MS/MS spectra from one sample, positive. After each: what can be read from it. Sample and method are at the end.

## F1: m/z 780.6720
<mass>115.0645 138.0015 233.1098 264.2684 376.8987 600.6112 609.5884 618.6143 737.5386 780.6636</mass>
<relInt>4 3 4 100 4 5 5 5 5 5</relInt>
<ion>"" "" "" "C18H34N+" "" "" "" "" "" "precursor"</ion>
Result: Tentatively the lipid HexCer 41:1;O2 (C47H91NO8, [M+H-H2O]+). Another ion of the same compound would help confirm this.

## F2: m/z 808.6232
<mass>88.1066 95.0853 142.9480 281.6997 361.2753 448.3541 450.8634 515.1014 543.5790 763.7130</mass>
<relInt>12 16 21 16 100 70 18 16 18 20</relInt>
<ion>"" "C7H11+" "" "" "C23H37O3+" "C24H51NO4P+" "" "" "" ""</ion>
Result: Tentative composition C47H87NO7P+.

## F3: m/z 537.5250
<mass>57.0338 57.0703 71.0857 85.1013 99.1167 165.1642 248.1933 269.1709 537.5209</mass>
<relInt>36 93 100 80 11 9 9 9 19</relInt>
<ion>"C3H5O+" "C4H9+" "C5H11+" "C6H13+" "C7H15+" "C12H21+" "" "" "precursor"</ion>
Result: Tentative composition C35H69O3+.

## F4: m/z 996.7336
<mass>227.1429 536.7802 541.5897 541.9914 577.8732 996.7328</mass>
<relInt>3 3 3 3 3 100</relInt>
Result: Composition C54H103NNaO13+; not identified further. Another ion of the same compound would help confirm this.

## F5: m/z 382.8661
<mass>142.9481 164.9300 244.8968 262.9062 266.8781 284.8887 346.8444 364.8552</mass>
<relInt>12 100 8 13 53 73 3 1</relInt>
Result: Reads as inorganic or metal-containing ion.

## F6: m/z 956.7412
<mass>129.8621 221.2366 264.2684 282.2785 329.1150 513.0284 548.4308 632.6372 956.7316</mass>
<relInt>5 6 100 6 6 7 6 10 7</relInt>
<ion>"" "" "C18H34N+" "C18H36NO+" "" "" "C33H58NO5+" "" "precursor"</ion>
Result: Tentative composition C54H102NO12+.

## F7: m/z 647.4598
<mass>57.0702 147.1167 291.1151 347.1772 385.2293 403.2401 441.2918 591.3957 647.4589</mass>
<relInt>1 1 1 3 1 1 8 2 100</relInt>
<ion>"C4H9+" "C11H15+" "C16H20O3P+" "C20H28O3P+" "" "C24H36O3P+" "" "C38H56O3P+" "precursor"</ion>
Result: [M+H]+ of C42H63O3P; best candidate, uncertain: Irgafos 168, CC(C)(C)c1ccc(OP(Oc2ccc(C(C)(C)C)cc2C(C)(C)C)Oc2ccc(C(C)(C)C)cc2C(C)(C)C)c(C(C)(C)C)c1.
Possible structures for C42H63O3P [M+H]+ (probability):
- Irgafos 168, CC(C)(C)c1ccc(OP(Oc2ccc(C(C)(C)C)cc2C(C)(C)C)Oc2ccc(C(C)(C)C)cc2C(C)(C)C)c(C(C)(C)C)c1 (0.61)
- tris(3,5-ditert-butylphenyl) phosphite, CC(C)(C)c1cc(OP(Oc2cc(C(C)(C)C)cc(C(C)(C)C)c2)Oc2cc(C(C)(C)C)cc(C(C)(C)C)c2)cc(C(C)(C)C)c1 (0.07)
- none of these (0.32)

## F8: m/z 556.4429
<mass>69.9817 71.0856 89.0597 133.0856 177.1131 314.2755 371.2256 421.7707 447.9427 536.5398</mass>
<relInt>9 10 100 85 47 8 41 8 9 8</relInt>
<ion>"" "C5H11+" "C4H9O2+" "C6H13O3+" "C8H17O4+" "" "" "" "" ""</ion>
Result: Tentative composition C28H62NO9+. This spectrum alone may not be enough to confirm it.
Possible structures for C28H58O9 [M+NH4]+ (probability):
- Octaethylene glycol monododecyl ether, CCCCCCCCCCCCOCCOCCOCCOCCOCCOCCOCCOCCO (0.52)
- none of these (0.48)

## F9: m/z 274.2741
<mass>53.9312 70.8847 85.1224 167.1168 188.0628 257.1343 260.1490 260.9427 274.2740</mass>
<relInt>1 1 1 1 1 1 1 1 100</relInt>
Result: Tentative composition C16H36NO2+.

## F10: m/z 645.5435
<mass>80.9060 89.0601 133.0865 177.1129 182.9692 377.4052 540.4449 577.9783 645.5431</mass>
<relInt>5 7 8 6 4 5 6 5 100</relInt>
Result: Composition C39H74NaO5+; not identified further. Another ion of the same compound would help confirm this.

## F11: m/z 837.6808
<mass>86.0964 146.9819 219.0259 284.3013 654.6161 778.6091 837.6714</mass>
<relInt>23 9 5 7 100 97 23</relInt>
<ion>"C5H12N+" "C2H5NaO4P+" "" "" "" "C44H86NNaO6P+" ""</ion>
Result: Probably SM 42:1;O2, C47H95N2O6P, as [M+Na]+.

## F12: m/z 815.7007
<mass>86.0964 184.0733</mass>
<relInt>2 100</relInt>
<ion>"" "C5H15NO4P+"</ion>
Result: Ion C47H96N2O6P+, likely [M+H]+ of C47H95N2O6P; structure open.

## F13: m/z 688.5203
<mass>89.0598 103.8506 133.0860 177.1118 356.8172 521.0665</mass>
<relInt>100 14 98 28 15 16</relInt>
<ion>"C4H9O2+" "" "C6H13O3+" "C8H17O4+" "" ""</ion>
Result: Ion C34H74NO12+, likely [M+NH4]+ of C34H70O12; structure open. Class: Organooxygen compounds.
Possible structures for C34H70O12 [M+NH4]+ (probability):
- CCCCCCCCCCCCOCCOCCOCCOCCOCCOCCOCCOCCOCCOCCOCCO (0.36)
- CCCCCCCCCCC(C)OCCOCCOCCOCCOCCOCCOCCOCCOCCOCCOCCO (in silico) (0.04)
- none of these (0.60)

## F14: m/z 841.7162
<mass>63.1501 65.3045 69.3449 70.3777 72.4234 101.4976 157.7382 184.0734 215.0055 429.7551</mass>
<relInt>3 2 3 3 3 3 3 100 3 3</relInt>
<ion>"" "" "" "" "" "" "" "C5H15NO4P+" "" ""</ion>
Result: Tentatively the lipid SM 44:2;O2 (C49H97N2O6P, [M+H]+).

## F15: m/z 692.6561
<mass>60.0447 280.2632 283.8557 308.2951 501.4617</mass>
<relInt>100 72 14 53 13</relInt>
<ion>"C2H6NO+" "C18H34NO+" "" "C20H38NO+" ""</ion>
Result: Tentative composition C44H86NO4+.

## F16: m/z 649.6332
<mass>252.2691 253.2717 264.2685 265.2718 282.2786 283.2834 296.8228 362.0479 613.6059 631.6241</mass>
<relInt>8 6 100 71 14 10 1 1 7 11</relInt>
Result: Tentatively the lipid Cer 42:2;O2 (C42H81NO3, [M+H]+). The selected precursor is its M+1 isotope peak.

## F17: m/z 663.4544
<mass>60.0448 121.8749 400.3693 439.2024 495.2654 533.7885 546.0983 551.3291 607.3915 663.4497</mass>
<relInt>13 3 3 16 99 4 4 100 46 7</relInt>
<ion>"" "" "" "C26H32O4P+" "C30H40O4P+" "" "" "C34H48O4P+" "C38H56O4P+" "precursor"</ion>
Result: [M+H]+ of C42H63O4P, probably Tris(2,4-di-tert-butylphenyl)phosphate, CC(C)(C)c1ccc(OP(=O)(Oc2ccc(C(C)(C)C)cc2C(C)(C)C)Oc2ccc(C(C)(C)C)cc2C(C)(C)C)c(C(C)(C)C)c1.
Possible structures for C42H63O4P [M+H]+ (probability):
- Tris(2,4-di-tert-butylphenyl)phosphate, CC(C)(C)c1ccc(OP(=O)(Oc2ccc(C(C)(C)C)cc2C(C)(C)C)Oc2ccc(C(C)(C)C)cc2C(C)(C)C)c(C(C)(C)C)c1 (0.78)
- tris(3,5-ditert-butylphenyl) phosphate, CC(C)(C)c1cc(OP(=O)(Oc2cc(C(C)(C)C)cc(C(C)(C)C)c2)Oc2cc(C(C)(C)C)cc(C(C)(C)C)c2)cc(C(C)(C)C)c1 (0.04)
- none of these (0.18)

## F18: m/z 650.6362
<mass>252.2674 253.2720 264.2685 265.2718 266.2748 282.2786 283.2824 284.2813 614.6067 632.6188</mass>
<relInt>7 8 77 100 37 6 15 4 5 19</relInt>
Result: Composition C42H82NO3+; not identified further. The selected precursor is its M+2 isotope peak.

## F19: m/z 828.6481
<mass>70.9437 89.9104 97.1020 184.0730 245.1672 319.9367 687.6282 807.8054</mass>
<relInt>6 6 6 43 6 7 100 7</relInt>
<ion>"" "" "C7H13+" "C5H15NO4P+" "" "" "C45H83O4+" ""</ion>
Result: Tentative composition C47H91NO8P+.

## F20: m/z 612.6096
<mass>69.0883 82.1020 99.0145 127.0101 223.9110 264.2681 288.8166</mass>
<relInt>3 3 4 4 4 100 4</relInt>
<ion>"" "" "" "" "" "C18H34N+" ""</ion>
Result: Tentative composition C42H78NO+. Another ion of the same compound would help confirm this.

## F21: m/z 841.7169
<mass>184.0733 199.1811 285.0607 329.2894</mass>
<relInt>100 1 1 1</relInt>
<ion>"C5H15NO4P+" "" "" ""</ion>
Result: Tentatively the lipid SM 44:2;O2 (C49H97N2O6P, [M+H]+).

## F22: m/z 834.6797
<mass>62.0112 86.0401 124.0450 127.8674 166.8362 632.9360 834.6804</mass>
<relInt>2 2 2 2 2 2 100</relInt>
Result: Composition C48H93NNaO8+; not identified further. Another ion of the same compound would help confirm this.

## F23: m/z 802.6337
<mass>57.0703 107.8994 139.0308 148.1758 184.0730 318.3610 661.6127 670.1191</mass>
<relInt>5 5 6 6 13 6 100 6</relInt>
<ion>"C4H9+" "" "" "" "C5H15NO4P+" "" "C43H81O4+" ""</ion>
Result: Tentative composition C45H89NO8P+.

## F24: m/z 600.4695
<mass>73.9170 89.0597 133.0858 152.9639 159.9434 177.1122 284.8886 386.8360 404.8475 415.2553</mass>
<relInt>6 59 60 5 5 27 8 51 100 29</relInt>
<ion>"" "C4H9O2+" "C6H13O3+" "" "" "C8H17O4+" "" "" "" "C18H39O10+"</ion>
Result: Likely Polidocanol, CCCCCCCCCCCCOCCOCCOCCOCCOCCOCCOCCOCCOCCO or a close isomer (C30H62O10, [M+NH4]+).
Possible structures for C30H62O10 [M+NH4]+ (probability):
- Polidocanol, CCCCCCCCCCCCOCCOCCOCCOCCOCCOCCOCCOCCOCCO (0.88)
- none of these (0.12)

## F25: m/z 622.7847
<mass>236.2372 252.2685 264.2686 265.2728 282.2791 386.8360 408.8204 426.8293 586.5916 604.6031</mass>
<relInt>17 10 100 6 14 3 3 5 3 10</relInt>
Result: Reads as inorganic or metal-containing ion. A better scan would help confirm this.

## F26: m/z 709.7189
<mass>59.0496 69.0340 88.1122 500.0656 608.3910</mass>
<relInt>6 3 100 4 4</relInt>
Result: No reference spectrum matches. Candidate ion formulas, none certain: C45H93N2O3+, score 0.25. Low-mass fragments fit 88.1122 C5H14N+, 59.0496 C3H7O+.

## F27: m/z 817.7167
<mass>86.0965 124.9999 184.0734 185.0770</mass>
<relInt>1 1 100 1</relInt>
<ion>"" "" "C5H15NO4P+" ""</ion>
Result: Ion C47H98N2O6P+, likely [M+H]+ of C47H97N2O6P; structure open.

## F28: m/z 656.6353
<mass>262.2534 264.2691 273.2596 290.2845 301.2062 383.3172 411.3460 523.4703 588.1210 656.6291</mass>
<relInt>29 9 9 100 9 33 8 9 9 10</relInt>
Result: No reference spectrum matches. Candidate ion formulas, none certain: C44H82NO2+, score 0.30.

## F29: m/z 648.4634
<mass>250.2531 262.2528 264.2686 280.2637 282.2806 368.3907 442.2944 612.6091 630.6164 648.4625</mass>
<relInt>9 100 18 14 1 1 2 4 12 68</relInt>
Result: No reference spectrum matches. Candidate ion formulas, none certain: C41H62NO5+, score 0.64. Under C41H62NO5+: peaks explained: 280.2637 C18H34NO+, 264.2686 C18H34N+, 262.2528 C18H32N+, 250.2531 C17H32N+.

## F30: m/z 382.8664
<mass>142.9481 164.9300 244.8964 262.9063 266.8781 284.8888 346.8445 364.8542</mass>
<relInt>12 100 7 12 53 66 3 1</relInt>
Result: Reads as inorganic or metal-containing ion.

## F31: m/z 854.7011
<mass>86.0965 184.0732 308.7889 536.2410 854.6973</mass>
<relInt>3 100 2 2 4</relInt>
<ion>"" "C5H15NO4P+" "" "" "precursor"</ion>
Result: Ion C50H97NO7P+, likely [M+H]+ of C50H96NO7P; structure open.

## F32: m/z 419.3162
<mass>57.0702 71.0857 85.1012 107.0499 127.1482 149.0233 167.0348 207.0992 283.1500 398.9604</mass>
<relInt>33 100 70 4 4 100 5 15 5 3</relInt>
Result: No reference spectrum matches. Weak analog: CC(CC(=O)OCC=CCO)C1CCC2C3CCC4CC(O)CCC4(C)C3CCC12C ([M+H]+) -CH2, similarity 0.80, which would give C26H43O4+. Candidate ion formulas, none certain: C26H43O4+, score 0.77. Top candidate: [M+H]+ of C26H42O4. Under C26H43O4+: fragment formulas: 167.0348 C8H7O4+, 149.0233 C8H5O3+, 85.1012 C6H13+, 71.0857 C5H11+, 57.0702 C4H9+.

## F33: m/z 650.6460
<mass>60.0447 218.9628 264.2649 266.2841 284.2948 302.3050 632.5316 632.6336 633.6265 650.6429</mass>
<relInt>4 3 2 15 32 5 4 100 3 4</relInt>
<ion>"" "" "" "C18H36N+" "C18H38NO+" "C18H40NO2+" "" "C42H82NO2+" "" "precursor"</ion>
Result: Tentatively the lipid Cer 42:1;O2 (C42H83NO3, [M+H]+).

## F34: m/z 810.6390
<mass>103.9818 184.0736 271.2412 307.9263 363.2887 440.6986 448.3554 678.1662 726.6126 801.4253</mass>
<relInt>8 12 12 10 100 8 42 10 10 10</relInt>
<ion>"" "C5H15NO4P+" "C20H31+" "" "C23H39O3+" "" "C24H51NO4P+" "" "" ""</ion>
Result: Tentative composition C47H89NO7P+.

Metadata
Source: Homo sapiens
Instrument: Thermo Q Exactive Orbitrap
Preparation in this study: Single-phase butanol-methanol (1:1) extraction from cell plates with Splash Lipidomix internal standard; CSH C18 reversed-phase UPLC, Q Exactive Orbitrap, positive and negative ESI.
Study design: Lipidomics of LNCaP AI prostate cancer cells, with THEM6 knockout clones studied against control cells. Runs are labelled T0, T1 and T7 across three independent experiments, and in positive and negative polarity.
Sample: material: LNCaP AI cells; strain: LNCaP AI; method: positive polarity, reversed-phase C18; extract: butanol-methanol (1:1)
Project: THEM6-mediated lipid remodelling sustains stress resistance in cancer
